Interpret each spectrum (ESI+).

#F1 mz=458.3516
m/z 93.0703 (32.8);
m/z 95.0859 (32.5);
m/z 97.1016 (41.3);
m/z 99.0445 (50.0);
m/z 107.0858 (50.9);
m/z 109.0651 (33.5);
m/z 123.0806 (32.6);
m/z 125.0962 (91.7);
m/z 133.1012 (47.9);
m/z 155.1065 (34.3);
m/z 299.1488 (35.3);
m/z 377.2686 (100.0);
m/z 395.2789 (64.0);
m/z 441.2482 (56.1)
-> Small ions: 155.1065 C9H15O2+, 109.0651 C7H9O+, 107.0858 C8H11+, 99.0445 C5H7O2+, 97.1016 C7H13+. Retention time: 4.1 min.

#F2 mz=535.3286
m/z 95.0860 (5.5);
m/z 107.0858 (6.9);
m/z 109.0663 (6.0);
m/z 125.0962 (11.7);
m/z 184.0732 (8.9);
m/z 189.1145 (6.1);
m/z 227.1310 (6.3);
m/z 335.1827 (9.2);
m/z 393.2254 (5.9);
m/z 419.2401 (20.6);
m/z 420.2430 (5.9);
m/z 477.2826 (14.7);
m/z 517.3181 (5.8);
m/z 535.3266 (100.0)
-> Precursor loses H2O to 517.3181. Small ions: 107.0858 C8H11+, 95.0860 C7H11+. Retention time: 4.2 min.

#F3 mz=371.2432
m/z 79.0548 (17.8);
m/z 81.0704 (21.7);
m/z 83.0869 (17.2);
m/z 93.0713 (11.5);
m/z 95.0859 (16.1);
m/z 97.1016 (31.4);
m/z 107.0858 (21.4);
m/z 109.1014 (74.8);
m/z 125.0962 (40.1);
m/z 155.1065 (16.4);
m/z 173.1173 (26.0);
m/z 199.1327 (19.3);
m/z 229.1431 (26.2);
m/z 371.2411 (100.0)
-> Small ions: 173.1173 C9H17O3+, 109.1014 C8H13+, 107.0858 C8H11+, 97.1016 C7H13+, 81.0704 C6H9+. Candidate ion formulas, none certain: C20H35O6+ (84% of fragment height); C21H31N4O2+ (67% of fragment height). The first would be C20H34O6 as [M+H]+. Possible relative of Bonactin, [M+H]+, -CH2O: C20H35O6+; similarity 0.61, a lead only. Retention time: 4.2 min.

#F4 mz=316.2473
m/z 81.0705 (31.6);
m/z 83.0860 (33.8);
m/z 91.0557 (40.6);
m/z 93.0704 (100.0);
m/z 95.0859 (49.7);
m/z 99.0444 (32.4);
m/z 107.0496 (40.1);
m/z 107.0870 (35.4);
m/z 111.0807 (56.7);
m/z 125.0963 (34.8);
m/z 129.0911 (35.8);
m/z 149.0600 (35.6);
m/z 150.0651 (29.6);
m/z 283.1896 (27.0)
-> Best ion formula, uncertain: C17H34NO4+. Retention time: 4.2 min.

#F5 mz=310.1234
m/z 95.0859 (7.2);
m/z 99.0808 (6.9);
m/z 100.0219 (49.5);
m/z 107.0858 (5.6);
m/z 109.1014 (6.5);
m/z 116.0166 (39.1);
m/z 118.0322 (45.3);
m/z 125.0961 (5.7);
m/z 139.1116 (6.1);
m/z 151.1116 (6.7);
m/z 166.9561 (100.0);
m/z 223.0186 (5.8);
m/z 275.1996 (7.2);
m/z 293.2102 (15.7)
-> Small ions: 151.1116 C10H15O+, 139.1116 C9H15O+, 109.1014 C8H13+, 99.0808 C6H11O+, 95.0859 C7H11+. Retention time: 4.2 min.

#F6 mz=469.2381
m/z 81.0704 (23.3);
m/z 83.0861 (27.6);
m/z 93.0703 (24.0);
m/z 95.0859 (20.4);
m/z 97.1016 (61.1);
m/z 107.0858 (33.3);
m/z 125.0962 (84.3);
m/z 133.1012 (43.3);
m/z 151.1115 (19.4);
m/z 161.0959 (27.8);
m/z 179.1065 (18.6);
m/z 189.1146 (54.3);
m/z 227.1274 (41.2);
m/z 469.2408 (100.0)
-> Small ions: 107.0858 C8H11+, 97.1016 C7H13+, 93.0703 C7H9+, 83.0861 C6H11+, 81.0704 C6H9+. Candidate ion formulas, none certain: C19H37N2O11+ (92% of fragment height). Retention time: 4.2 min.

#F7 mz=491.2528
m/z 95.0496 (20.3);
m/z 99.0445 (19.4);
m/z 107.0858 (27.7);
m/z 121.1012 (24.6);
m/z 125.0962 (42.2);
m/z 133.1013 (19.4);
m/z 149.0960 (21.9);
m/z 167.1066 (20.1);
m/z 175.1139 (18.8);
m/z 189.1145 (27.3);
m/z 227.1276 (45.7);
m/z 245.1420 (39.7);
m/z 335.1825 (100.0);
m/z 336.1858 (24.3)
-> Small ions: 107.0858 C8H11+, 99.0445 C5H7O2+, 95.0496 C6H7O+. Retention time: 4.1 min.

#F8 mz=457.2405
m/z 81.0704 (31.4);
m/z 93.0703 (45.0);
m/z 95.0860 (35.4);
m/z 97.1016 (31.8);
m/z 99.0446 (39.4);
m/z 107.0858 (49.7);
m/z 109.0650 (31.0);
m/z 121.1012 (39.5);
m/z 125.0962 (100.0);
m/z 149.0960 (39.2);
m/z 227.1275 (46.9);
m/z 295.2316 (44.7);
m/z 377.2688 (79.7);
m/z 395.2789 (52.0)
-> Best ion formula, uncertain: C21H38NaO9+. Another ion of the same compound would help confirm this. Retention time: 4.2 min.

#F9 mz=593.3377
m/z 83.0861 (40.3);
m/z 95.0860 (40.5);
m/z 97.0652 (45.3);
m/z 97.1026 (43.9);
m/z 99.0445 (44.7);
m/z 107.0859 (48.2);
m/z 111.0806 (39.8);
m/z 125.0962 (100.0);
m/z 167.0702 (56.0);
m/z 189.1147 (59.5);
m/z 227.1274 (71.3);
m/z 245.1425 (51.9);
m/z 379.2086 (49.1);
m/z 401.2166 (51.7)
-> Small ions: 111.0806 C7H11O+, 107.0859 C8H11+, 99.0445 C5H7O2+, 97.0652 C6H9O+, 95.0860 C7H11+. Retention time: 4.2 min.

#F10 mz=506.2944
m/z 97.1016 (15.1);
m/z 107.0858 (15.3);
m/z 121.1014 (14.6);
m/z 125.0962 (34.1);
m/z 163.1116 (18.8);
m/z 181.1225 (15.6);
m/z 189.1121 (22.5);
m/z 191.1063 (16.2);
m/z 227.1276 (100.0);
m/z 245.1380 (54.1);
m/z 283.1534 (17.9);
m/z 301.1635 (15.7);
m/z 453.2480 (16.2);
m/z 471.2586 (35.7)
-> Precursor loses H2O + NH3 to 471.2586. Best ion formula, uncertain: C24H44NO10+. Retention time: 4.1 min.

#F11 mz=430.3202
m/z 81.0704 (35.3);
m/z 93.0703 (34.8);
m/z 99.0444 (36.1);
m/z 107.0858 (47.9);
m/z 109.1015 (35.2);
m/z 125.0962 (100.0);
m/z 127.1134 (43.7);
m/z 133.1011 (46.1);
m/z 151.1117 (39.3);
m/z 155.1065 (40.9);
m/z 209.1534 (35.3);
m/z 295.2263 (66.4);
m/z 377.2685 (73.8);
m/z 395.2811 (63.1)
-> Small ions: 155.1065 C9H15O2+, 151.1117 C10H15O+, 107.0858 C8H11+, 99.0444 C5H7O2+, 81.0704 C6H9+. Retention time: 4.2 min.

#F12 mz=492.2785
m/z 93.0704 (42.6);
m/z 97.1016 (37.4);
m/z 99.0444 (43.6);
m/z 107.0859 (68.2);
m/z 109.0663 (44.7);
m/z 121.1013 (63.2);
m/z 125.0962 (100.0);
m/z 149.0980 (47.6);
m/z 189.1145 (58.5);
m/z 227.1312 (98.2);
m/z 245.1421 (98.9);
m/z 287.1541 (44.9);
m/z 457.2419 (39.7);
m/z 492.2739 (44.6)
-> Precursor loses H2O + NH3 to 457.2419. Small ions: 107.0859 C8H11+, 99.0444 C5H7O2+, 97.1016 C7H13+, 93.0704 C7H9+. Retention time: 4.1 min.

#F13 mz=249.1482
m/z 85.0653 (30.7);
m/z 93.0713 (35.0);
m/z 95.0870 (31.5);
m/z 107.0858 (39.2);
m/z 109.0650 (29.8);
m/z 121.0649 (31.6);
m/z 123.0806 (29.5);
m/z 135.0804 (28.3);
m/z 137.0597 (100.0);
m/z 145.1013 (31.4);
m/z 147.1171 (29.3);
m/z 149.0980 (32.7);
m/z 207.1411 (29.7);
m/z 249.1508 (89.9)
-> Small ions: 145.1013 C11H13+, 121.0649 C8H9O+, 109.0650 C7H9O+, 107.0858 C8H11+, 85.0653 C5H9O+. Retention time: 4.2 min.

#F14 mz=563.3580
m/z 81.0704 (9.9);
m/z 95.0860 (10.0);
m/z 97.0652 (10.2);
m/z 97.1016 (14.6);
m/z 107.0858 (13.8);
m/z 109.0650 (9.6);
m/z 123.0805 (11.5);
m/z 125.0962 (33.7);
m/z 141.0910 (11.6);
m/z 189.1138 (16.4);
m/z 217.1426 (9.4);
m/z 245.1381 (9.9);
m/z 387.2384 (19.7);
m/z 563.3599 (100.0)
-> Small ions: 141.0910 C8H13O2+, 107.0858 C8H11+, 97.1016 C7H13+, 97.0652 C6H9O+, 95.0860 C7H11+. Retention time: 4.1 min.

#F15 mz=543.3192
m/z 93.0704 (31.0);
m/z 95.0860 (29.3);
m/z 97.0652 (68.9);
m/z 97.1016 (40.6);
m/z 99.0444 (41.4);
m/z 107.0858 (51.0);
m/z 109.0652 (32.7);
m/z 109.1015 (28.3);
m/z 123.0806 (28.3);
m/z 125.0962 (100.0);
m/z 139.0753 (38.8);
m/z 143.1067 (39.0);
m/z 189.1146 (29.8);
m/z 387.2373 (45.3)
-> Small ions: 143.1067 C8H15O2+, 107.0858 C8H11+, 99.0444 C5H7O2+, 97.1016 C7H13+, 97.0652 C6H9O+. Candidate ion formulas, none certain: C27H48N2O7P+ (100% of fragment height). The first would be C27H47N2O7P as [M+H]+. Retention time: 4.2 min.

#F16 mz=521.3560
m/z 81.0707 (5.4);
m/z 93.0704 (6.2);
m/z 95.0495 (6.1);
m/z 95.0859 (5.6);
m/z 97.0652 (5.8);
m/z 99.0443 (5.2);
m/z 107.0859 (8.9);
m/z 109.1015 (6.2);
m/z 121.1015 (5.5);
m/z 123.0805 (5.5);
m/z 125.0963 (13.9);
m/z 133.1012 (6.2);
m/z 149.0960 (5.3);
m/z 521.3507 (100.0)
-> Small ions: 109.1015 C8H13+, 107.0859 C8H11+, 97.0652 C6H9O+, 95.0495 C6H7O+, 93.0704 C7H9+. Retention time: 4.1 min.

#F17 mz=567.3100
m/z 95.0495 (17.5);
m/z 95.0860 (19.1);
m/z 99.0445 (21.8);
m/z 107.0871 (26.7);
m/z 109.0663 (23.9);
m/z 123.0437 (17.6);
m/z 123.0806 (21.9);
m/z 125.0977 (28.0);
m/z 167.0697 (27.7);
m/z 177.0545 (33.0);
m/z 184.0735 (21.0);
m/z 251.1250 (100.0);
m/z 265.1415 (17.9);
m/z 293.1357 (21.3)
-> Small ions: 123.0437 C7H7O2+, 99.0445 C5H7O2+, 95.0860 C7H11+, 95.0495 C6H7O+. Retention time: 4.2 min.

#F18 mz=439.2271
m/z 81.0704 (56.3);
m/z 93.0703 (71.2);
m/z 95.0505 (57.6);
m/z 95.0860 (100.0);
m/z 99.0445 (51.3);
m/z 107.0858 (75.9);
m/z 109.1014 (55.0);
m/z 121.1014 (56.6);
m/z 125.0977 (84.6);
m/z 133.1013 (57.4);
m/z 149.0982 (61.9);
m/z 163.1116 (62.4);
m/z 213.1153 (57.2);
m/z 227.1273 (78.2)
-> Small ions: 163.1116 C11H15O+, 107.0858 C8H11+, 95.0860 C7H11+, 93.0703 C7H9+, 81.0704 C6H9+. Retention time: 4.2 min.

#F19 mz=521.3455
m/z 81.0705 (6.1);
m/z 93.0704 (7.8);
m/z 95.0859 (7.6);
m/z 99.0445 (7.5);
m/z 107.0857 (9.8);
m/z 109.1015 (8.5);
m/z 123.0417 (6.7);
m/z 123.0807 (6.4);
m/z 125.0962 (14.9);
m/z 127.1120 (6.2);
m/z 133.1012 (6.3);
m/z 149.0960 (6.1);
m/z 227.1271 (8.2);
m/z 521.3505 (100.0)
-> Small ions: 109.1015 C8H13+, 107.0857 C8H11+, 99.0445 C5H7O2+, 95.0859 C7H11+, 93.0704 C7H9+. Retention time: 4.2 min.

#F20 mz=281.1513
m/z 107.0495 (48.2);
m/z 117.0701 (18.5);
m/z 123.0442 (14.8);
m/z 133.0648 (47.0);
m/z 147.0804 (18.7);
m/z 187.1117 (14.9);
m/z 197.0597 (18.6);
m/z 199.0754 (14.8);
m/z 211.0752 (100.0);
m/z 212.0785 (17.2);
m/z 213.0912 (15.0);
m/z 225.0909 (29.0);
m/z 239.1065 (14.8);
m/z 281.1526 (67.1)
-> The ion is C17H22NaO2+. Another ion of the same compound would help confirm this. Retention time: 4.3 min.

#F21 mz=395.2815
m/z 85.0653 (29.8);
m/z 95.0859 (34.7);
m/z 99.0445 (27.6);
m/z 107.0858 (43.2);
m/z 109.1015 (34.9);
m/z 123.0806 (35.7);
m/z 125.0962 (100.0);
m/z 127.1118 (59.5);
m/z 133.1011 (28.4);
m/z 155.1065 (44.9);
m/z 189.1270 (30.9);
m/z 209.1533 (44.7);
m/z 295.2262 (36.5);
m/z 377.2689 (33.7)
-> Small ions: 155.1065 C9H15O2+, 127.1118 C8H15O+, 109.1015 C8H13+, 107.0858 C8H11+, 95.0859 C7H11+. Candidate ion formulas, none certain: C22H40N2O2P+ (86% of fragment height); C20H43O5S+ (86% of fragment height). Retention time: 4.2 min.

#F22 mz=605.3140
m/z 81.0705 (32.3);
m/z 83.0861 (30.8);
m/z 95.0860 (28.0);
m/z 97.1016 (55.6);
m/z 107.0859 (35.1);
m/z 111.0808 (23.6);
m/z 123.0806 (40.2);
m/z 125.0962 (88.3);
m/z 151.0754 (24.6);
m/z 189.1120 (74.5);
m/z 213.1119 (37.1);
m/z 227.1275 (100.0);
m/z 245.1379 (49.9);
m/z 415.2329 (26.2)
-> Small ions: 151.0754 C9H11O2+, 107.0859 C8H11+, 97.1016 C7H13+, 95.0860 C7H11+, 83.0861 C6H11+. Retention time: 4.3 min.

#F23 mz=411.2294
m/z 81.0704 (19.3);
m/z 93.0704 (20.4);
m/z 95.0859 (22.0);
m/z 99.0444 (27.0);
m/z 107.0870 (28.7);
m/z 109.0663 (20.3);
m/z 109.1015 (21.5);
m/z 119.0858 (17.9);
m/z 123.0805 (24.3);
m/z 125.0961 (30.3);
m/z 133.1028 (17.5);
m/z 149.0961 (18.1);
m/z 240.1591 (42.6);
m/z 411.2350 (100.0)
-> Small ions: 109.1015 C8H13+, 99.0444 C5H7O2+, 95.0859 C7H11+, 93.0704 C7H9+, 81.0704 C6H9+. Retention time: 4.2 min.

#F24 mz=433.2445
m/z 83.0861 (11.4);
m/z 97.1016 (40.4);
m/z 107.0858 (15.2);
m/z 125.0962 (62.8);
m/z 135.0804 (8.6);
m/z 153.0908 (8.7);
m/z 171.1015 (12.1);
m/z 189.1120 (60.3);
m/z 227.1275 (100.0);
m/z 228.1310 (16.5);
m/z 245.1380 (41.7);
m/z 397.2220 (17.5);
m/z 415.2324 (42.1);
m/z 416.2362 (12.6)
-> Likely magnesium adduct ion: MgC18H39N3O5S+. Retention time: 4.1 min.

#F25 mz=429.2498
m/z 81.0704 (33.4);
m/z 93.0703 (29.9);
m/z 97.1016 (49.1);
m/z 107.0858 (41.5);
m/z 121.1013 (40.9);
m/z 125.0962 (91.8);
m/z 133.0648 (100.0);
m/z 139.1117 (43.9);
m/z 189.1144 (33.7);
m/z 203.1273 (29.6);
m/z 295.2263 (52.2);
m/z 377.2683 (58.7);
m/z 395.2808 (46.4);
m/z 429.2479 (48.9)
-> Small ions: 139.1117 C9H15O+, 107.0858 C8H11+, 97.1016 C7H13+, 93.0703 C7H9+, 81.0704 C6H9+. Retention time: 4.2 min.

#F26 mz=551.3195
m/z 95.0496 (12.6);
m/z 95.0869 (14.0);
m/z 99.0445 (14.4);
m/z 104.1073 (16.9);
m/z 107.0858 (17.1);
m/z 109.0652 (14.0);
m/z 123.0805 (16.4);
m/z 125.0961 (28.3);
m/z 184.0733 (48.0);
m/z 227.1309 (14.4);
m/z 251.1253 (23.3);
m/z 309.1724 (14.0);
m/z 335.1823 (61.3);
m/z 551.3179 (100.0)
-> Small ions: 109.0652 C7H9O+, 107.0858 C8H11+, 104.1073 C5H14NO+, 99.0445 C5H7O2+, 95.0496 C6H7O+. Often a marker: 104.1073 (choline); isomers are possible. Retention time: 4.2 min.

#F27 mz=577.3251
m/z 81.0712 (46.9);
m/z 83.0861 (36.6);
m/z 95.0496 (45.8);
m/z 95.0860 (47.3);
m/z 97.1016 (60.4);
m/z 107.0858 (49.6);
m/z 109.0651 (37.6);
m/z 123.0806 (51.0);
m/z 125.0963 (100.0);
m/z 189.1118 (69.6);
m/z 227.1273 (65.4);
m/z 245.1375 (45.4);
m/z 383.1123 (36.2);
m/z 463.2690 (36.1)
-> Small ions: 109.0651 C7H9O+, 107.0858 C8H11+, 97.1016 C7H13+, 95.0860 C7H11+, 95.0496 C6H7O+. Candidate ion formulas, none certain: C34H45N2O6+ (77% of fragment height). Retention time: 4.1 min.

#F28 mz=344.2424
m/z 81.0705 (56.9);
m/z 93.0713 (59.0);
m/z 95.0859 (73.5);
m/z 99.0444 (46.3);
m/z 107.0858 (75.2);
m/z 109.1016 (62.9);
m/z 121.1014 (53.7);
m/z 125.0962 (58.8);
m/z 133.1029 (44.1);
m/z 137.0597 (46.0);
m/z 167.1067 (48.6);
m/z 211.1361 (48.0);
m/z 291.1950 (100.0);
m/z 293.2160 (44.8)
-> Best ion formula, uncertain: C18H34NO5+. Retention time: 4.2 min.

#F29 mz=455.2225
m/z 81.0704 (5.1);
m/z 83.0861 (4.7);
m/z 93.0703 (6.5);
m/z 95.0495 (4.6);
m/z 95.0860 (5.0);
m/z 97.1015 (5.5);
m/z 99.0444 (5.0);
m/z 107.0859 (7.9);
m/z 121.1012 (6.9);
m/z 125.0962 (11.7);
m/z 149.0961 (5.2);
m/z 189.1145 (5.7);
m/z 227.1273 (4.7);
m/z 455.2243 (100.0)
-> Small ions: 107.0859 C8H11+, 99.0444 C5H7O2+, 97.1015 C7H13+, 93.0703 C7H9+, 81.0704 C6H9+. Candidate ion formulas, none certain: C18H35N2O11+ (100% of fragment height); C30H31O4+ (95% of fragment height). Retention time: 4.1 min.

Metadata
Organism listed for the study: Bike
Mass spectrometer: Q Exactive
Preparation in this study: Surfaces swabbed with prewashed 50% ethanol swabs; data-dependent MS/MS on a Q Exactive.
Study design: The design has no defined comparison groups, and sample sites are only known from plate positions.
Extract: 50% ethanol swab
Material: swab of bike, helmet or lock surface
Setting: bike and helmet surfaces
Title: Wide MS Course Human Habitat Group 1
MassIVE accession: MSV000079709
